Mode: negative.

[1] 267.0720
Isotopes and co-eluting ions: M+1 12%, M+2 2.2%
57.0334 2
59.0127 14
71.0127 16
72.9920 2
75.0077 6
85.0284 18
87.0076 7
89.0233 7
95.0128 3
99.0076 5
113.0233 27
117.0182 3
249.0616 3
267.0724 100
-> Neutral losses: C6H12O6 to 87.0076. tR 1.4 min. Collision energy 40.

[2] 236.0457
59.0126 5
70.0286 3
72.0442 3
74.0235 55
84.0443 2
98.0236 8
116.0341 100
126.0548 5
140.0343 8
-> Unassigned. tR 1.3 min. Collision energy 40.

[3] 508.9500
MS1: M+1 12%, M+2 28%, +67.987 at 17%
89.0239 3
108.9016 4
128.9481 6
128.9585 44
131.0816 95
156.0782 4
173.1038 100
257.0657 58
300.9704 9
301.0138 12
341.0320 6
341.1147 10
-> Likely inorganic or metal-containing ion. This scan alone may not settle the call. tR 1.2 min. Collision energy 40.

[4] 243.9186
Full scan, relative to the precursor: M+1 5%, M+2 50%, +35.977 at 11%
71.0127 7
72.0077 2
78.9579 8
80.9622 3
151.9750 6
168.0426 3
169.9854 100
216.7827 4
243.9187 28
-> Likely inorganic or metal-containing ion. tR 1.3 min. Collision energy 40.

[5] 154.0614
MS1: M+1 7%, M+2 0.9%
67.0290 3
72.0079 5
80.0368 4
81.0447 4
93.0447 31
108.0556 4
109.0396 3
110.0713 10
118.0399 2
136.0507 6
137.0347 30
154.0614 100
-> Neutral losses: NH3 to 137.0347, H2O to 136.0507, CO2 to 110.0713, CH2O2 to 108.0556. tR 1.3 min. Collision energy 40.

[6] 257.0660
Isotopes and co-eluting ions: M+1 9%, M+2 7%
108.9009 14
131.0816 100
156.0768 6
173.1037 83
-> No annotation. tR 1.3 min. Collision energy 40.

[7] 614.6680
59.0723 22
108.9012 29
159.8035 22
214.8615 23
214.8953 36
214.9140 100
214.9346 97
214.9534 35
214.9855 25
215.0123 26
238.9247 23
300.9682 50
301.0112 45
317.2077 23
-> Likely inorganic or metal-containing ion. tR 1.3 min. Collision energy 40.

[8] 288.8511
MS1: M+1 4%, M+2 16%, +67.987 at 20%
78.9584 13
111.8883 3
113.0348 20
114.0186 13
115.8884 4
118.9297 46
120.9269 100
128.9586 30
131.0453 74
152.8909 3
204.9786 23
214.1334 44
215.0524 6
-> No confident match or formula. tR 1.3 min. Collision energy 40.

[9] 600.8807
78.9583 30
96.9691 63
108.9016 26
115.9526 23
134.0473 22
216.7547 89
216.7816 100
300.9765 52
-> Likely inorganic or metal-containing ion. tR 1.3 min. Collision energy 40.

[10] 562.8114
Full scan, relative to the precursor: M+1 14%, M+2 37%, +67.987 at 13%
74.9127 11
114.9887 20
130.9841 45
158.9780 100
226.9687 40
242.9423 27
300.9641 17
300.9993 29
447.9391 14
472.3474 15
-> Likely inorganic or metal-containing ion. tR 1.2 min. Collision energy 40.

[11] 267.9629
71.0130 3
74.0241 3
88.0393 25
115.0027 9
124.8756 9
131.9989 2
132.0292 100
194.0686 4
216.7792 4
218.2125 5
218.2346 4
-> Not annotated. tR 1.3 min. Collision energy 40.

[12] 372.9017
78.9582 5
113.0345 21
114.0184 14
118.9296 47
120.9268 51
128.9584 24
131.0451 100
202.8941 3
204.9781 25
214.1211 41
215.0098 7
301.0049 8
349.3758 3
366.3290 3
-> No annotation. The spectrum may be mixed. tR 1.3 min. Collision energy 40.

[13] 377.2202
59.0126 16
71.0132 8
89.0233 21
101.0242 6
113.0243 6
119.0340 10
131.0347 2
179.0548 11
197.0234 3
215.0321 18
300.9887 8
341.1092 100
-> Unassigned. The spectrum may be mixed. tR 1.4 min. Collision energy 40.

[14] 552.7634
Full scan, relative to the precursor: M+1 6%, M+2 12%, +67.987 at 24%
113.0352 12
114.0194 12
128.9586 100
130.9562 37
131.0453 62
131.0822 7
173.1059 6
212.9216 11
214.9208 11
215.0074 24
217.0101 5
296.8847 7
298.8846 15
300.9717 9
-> Not annotated. tR 1.2 min. Collision energy 40.

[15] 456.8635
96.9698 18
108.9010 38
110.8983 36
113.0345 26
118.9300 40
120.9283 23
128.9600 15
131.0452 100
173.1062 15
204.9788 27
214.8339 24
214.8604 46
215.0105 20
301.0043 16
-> Likely inorganic or metal-containing ion. The spectrum may be mixed. tR 1.3 min. Collision energy 40.

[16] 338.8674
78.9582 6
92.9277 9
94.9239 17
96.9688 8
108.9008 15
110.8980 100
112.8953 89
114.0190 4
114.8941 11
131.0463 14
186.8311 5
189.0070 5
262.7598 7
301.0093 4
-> Likely inorganic or metal-containing ion. The spectrum may be mixed. tR 1.3 min. Collision energy 40.

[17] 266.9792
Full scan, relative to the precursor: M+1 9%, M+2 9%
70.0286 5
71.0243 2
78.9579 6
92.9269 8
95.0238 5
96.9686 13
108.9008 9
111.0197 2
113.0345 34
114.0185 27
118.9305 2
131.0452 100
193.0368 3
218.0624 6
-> Unassigned. tR 1.3 min. Collision energy 40.

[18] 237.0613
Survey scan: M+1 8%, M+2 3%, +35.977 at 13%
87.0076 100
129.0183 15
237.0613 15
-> [M-H]- of C8H14O8; best candidate, uncertain: O=C(O)C(=O)CC(O)C(O)C(O)C(O)CO. tR 1.3 min. Collision energy 40.
Ranked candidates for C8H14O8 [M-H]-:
  O=C(O)C(=O)CC(O)C(O)C(O)C(O)CO: 0.52
  3-Deoxy-manno-oct-2-ulosonic acid, O=C(O)C1(O)CC(O)C(O)C(C(O)CO)O1: 0.26
  other: 0.22

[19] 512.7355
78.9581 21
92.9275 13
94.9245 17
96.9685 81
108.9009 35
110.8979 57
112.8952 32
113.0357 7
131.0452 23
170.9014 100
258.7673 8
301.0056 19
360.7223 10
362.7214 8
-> Likely inorganic or metal-containing ion. The spectrum may be mixed. tR 1.3 min. Collision energy 40.

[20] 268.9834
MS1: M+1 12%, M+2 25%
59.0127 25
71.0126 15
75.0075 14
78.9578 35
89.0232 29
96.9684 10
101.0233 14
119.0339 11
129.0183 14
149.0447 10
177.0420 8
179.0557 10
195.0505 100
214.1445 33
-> Unassigned. tR 1.3 min. Collision energy 40.

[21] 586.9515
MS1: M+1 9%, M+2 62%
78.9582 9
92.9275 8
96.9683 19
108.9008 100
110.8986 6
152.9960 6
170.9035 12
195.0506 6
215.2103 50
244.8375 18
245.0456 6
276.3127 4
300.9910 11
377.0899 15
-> Likely inorganic or metal-containing ion. tR 1.3 min. Collision energy 40.

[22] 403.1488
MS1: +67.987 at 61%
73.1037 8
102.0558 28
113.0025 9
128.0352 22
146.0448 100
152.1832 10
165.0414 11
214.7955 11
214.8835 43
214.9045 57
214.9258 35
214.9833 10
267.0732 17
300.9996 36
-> Unassigned. tR 1.3 min. Collision energy 40.

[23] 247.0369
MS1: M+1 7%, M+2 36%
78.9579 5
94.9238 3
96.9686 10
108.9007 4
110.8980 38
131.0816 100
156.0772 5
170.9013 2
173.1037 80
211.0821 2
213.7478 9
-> No annotation. tR 1.3 min. Collision energy 40.

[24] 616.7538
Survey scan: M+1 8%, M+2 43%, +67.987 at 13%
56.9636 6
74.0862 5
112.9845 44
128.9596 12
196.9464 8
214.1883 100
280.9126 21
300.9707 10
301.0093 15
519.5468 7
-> Likely inorganic or metal-containing ion. tR 1.2 min. Collision energy 40.

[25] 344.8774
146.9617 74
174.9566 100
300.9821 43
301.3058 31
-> Likely inorganic or metal-containing ion. tR 1.2 min. Collision energy 40.

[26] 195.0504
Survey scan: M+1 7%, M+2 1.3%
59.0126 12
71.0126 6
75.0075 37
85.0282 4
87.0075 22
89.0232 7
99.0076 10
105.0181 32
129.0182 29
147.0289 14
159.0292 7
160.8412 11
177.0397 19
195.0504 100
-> Neutral losses: H2O to 177.0397, 2 H2O to 159.0292. [M-H]- of C6H12O7; probably Gluconic acid, O=C(O)C(O)C(O)C(O)C(O)CO or a near isomer. Likely class: Organooxygen compounds. tR 1.3 min. Collision energy 40.
Ranked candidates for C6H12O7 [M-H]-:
  Gluconic acid, O=C(O)C(O)C(O)C(O)C(O)CO: 0.87
  other: 0.13

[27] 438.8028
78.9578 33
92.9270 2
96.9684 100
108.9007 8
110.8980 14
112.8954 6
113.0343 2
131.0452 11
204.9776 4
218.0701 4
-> Likely inorganic or metal-containing ion. The spectrum may be mixed. tR 1.3 min. Collision energy 40.

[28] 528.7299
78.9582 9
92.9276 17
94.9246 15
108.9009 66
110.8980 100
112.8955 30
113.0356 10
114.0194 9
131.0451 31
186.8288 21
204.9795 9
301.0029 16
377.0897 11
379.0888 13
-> Likely inorganic or metal-containing ion. The spectrum may be mixed. tR 1.3 min. Collision energy 40.

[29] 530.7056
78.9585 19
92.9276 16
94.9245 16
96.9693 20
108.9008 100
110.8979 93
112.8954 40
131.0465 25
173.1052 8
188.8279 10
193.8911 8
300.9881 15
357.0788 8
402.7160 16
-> Likely inorganic or metal-containing ion. The spectrum may be mixed. tR 1.3 min. Collision energy 40.

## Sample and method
Species: Triticum aestivum
Mass spectrometer: Thermo Q Exactive HF-X Orbitrap
Preparation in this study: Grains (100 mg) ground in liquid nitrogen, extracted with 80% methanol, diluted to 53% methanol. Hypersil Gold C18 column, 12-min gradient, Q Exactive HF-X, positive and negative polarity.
Material: grain
Strain: Zhoumai 22
Extract: 80% methanol
Method: negative polarity, C18
Sample: chromatography: Reversed phase; Thermo Hypersil GOLD C18 (100 x 2.1mm, 1.9um)
Study: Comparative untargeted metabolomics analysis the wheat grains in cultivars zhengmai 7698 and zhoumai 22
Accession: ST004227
